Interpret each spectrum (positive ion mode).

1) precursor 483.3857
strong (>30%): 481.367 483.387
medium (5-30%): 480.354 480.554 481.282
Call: C30H52NaO3+; most likely C30H52O3 as [M+Na]+. No structure assigned. It comes off at 8.3 min.

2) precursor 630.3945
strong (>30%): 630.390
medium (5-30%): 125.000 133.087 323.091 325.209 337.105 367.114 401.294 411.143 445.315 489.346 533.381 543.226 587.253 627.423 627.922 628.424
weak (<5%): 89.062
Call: By mass alone: 89.062 C4H9O2+. Formula: undetermined. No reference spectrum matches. It comes off at 8.5 min.

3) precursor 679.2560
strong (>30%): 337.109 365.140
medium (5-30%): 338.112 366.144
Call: Tentative formulas, best first: C33H43O15+ (score 0.25, explains 96%); C40H39O10+ (score 0.12, explains 96%). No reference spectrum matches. It comes off at 8.5 min.

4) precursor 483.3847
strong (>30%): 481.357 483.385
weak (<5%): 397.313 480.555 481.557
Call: Ion formula probably C30H52NaO3+. This scan alone may not settle the call. It comes off at 8.6 min.

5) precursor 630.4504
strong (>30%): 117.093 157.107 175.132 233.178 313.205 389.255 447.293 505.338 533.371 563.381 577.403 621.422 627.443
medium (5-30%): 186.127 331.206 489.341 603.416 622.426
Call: Ion formula probably C32H65NNaO9+. This ion alone may not settle the call. Estimated probability 0.57. It comes off at 8.6 min.
Annotated peaks: 175.132 C9H19O3+ | 117.093 C6H13O2+

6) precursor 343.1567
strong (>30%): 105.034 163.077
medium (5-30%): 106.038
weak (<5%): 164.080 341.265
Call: [M+H]+ of C20H22O5; best candidate, uncertain: Di(propylene glycol) dibenzoate, CC(COCC(C)OC(=O)c1ccccc1)OC(=O)c1ccccc1. Class: Benzene and substituted derivatives. Estimated probability 0.61. It comes off at 8.7 min.
Annotated peaks: 163.077 C10H11O2+ | 105.034 C7H5O+
Possible structures for C20H22O5 [M+H]+ (probability): Di(propylene glycol) dibenzoate, CC(COCC(C)OC(=O)c1ccccc1)OC(=O)c1ccccc1, p=61% | 2-(2-benzoyloxypropoxy)propyl benzoate, CC(COC(=O)c1ccccc1)OCC(C)OC(=O)c1ccccc1, p=11% | 3-(3-benzoyloxypropoxy)propyl benzoate, O=C(OCCCOCCCOC(=O)c1ccccc1)c1ccccc1, p=10% | 2-(1-benzoyloxypropan-2-yloxy)propyl benzoate, CC(COC(=O)c1ccccc1)OC(C)COC(=O)c1ccccc1, p=9% | something else, p=9%

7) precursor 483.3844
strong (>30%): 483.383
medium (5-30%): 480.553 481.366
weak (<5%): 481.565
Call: Ion formula probably C30H52NaO3+. This scan alone may not settle the call. It comes off at 8.7 min.

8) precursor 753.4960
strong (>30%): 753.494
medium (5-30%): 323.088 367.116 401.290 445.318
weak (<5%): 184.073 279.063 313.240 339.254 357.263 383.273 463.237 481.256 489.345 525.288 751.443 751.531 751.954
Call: Tentative formulas, best first: C45H69O9+ (score 0.13, explains 83%). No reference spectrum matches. It comes off at 8.8 min.

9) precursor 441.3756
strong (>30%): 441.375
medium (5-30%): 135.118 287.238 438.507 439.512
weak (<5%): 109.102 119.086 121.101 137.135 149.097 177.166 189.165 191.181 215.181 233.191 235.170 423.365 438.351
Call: Ion formula C30H49O2+; adduct and structure open. Class: Prenol lipids. Estimated probability 1.00. It comes off at 8.9 min.
Annotated peaks: 441.375 precursor | 423.365 C30H47O+ (H2O lost) | 287.238 C20H31O+ | 235.170 C15H23O2+ | 233.191 C16H25O+ | 215.181 C16H23+ | 191.181 C14H23+ | 189.165 C14H21+ | 177.166 C13H21+ | 149.097 C10H13O+ | 137.135 C10H17+ | 135.118 C10H15+ | 121.101 C9H13+ | 119.086 C9H11+ | 109.102 C8H13+

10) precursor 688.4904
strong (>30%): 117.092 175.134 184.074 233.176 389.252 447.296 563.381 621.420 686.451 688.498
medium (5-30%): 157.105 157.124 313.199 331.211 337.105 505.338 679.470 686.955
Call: Formula: undetermined. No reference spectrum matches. It comes off at 9.0 min.

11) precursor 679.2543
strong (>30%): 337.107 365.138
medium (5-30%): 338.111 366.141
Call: Tentative formulas, best first: C40H39O10+ (score 0.20, explains 96%). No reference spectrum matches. It comes off at 9.0 min.

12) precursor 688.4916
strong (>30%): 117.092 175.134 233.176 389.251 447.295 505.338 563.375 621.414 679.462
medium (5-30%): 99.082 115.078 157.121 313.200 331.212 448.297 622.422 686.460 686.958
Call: Ion formula probably C37H70NO10+. It comes off at 9.0 min.
Annotated peaks: 563.375 C29H55O10+ | 505.338 C26H49O9+ | 447.295 C23H43O8+ | 389.251 C20H37O7+ | 331.212 C17H31O6+ | 313.200 C17H29O5+ | 233.176 C12H25O4+ | 175.134 C9H19O3+ | 117.092 C6H13O2+ | 99.082 C6H11O+

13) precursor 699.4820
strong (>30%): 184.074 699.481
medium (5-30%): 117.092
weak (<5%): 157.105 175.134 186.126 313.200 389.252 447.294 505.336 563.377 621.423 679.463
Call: Tentatively the lipid PC 30:4 (C38H68NO8P, [M+H]+). What was isolated is the M+1 isotope of that ion. Estimated probability 0.55. It comes off at 9.0 min.

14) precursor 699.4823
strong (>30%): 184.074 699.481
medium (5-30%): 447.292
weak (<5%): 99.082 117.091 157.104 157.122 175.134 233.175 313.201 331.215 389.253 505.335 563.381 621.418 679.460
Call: Tentatively the lipid PC 30:4 (C38H68NO8P, [M+H]+). What was isolated is the M+1 isotope of that ion. Estimated probability 0.59. It comes off at 9.1 min.

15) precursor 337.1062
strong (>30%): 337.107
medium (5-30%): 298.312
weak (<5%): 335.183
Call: Ion formula probably C18H18NaO5+. This scan alone may not settle the call. It comes off at 9.1 min.

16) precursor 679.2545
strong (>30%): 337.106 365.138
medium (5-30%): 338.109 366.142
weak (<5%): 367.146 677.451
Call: Tentative formulas, best first: C40H39O10+ (score 0.14, explains 94%). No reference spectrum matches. It comes off at 9.1 min.

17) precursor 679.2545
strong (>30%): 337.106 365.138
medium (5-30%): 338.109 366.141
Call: Tentative formulas, best first: C40H39O10+ (score 0.14, explains 96%). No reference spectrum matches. It comes off at 9.2 min.

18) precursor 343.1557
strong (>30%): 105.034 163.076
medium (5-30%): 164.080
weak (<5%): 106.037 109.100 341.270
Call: [M+H]+ of C20H22O5; best candidate, uncertain: Di(propylene glycol) dibenzoate, CC(COCC(C)OC(=O)c1ccccc1)OC(=O)c1ccccc1. Class: Benzene and substituted derivatives. Estimated probability 0.61. It comes off at 9.2 min.
Annotated peaks: 163.076 C10H11O2+ | 105.034 C7H5O+
Possible structures for C20H22O5 [M+H]+ (probability): Di(propylene glycol) dibenzoate, CC(COCC(C)OC(=O)c1ccccc1)OC(=O)c1ccccc1, p=61% | 2-(2-benzoyloxypropoxy)propyl benzoate, CC(COC(=O)c1ccccc1)OCC(C)OC(=O)c1ccccc1, p=11% | 3-(3-benzoyloxypropoxy)propyl benzoate, O=C(OCCCOCCCOC(=O)c1ccccc1)c1ccccc1, p=10% | 2-(1-benzoyloxypropan-2-yloxy)propyl benzoate, CC(COC(=O)c1ccccc1)OC(C)COC(=O)c1ccccc1, p=9% | something else, p=9%

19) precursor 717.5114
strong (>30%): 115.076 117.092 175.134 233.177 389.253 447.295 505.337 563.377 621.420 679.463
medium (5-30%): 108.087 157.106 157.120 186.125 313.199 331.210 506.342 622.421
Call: Formula: undetermined. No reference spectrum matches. It comes off at 9.3 min.

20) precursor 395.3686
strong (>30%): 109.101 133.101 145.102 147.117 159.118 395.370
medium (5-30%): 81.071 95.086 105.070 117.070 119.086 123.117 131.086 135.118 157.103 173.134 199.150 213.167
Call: C29H47+; most likely C29H50O2 as [M+H-2H2O]+. No structure assigned. Class: Steroids and steroid derivatives. Estimated probability 0.90. It comes off at 9.3 min.
Annotated peaks: 395.370 precursor | 199.150 C15H19+ | 173.134 C13H17+ | 159.118 C12H15+ | 157.103 C12H13+ | 147.117 C11H15+ | 145.102 C11H13+ | 135.118 C10H15+ | 133.101 C10H13+ | 131.086 C10H11+ | 123.117 C9H15+ | 119.086 C9H11+ | 117.070 C9H9+ | 109.101 C8H13+ | 105.070 C8H9+ | 95.086 C7H11+ | 81.071 C6H9+

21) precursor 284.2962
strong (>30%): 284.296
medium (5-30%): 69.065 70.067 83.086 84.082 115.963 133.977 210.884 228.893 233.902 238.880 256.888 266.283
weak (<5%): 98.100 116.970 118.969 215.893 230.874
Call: C18H38NO+; most likely C18H37NO as [M+H]+. No structure assigned. It comes off at 9.3 min.

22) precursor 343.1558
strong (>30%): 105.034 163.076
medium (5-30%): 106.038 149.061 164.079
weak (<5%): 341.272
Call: [M+H]+ of C20H22O5; best candidate, uncertain: Di(propylene glycol) dibenzoate, CC(COCC(C)OC(=O)c1ccccc1)OC(=O)c1ccccc1. Class: Benzene and substituted derivatives. Estimated probability 0.60. It comes off at 9.4 min.
Annotated peaks: 163.076 C10H11O2+ | 149.061 C9H9O2+ | 105.034 C7H5O+
Possible structures for C20H22O5 [M+H]+ (probability): Di(propylene glycol) dibenzoate, CC(COCC(C)OC(=O)c1ccccc1)OC(=O)c1ccccc1, p=60% | 2-(2-benzoyloxypropoxy)propyl benzoate, CC(COC(=O)c1ccccc1)OCC(C)OC(=O)c1ccccc1, p=11% | 3-(3-benzoyloxypropoxy)propyl benzoate, O=C(OCCCOCCCOC(=O)c1ccccc1)c1ccccc1, p=10% | 2-(1-benzoyloxypropan-2-yloxy)propyl benzoate, CC(COC(=O)c1ccccc1)OC(C)COC(=O)c1ccccc1, p=9% | something else, p=10%

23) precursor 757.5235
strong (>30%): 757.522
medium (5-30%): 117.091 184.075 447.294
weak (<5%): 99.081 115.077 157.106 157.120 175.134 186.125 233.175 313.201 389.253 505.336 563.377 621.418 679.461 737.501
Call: Ion formula probably C42H75N2NaO6P+. This ion alone may not settle the call. Estimated probability 0.87. It comes off at 9.4 min.
Annotated peaks: 757.522 precursor | 186.125 C11H17NNa+ | 175.134 C9H19O3+ | 117.091 C6H13O2+ | 115.077 C6H11O2+ | 99.081 C6H11O+

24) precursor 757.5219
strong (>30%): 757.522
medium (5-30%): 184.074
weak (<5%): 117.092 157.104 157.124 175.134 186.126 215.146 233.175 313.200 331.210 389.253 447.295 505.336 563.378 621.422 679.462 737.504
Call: Ion formula probably C42H75N2NaO6P+. This ion alone may not settle the call. Estimated probability 0.85. It comes off at 9.4 min.
Annotated peaks: 757.522 precursor | 215.146 C15H19O+ | 175.134 C9H19O3+ | 157.124 C9H17O2+ | 117.092 C6H13O2+

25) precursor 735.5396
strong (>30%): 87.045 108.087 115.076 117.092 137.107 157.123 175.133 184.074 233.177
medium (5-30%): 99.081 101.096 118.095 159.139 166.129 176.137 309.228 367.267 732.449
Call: Ion formula probably C42H76N2O6P+. This scan alone may not settle the call. Estimated probability 0.80. It comes off at 9.5 min.
Annotated peaks: 367.267 C25H35O2+ | 184.074 C5H15NO4P+ | 175.133 C9H19O3+ | 159.139 C9H19O2+ | 157.123 C9H17O2+ | 117.092 C6H13O2+ | 115.076 C6H11O2+ | 101.096 C6H13O+ | 99.081 C6H11O+ | 87.045 C4H7O2+

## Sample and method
Sample origin: Homo sapiens
Acquired on: maXis
Preparation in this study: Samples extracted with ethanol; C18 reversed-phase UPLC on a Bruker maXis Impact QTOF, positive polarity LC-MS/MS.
Method: C18 RP-UPLC maXis Impact positive mode
Material: oral cavity swab
Clinical group: healthy late preterm infant
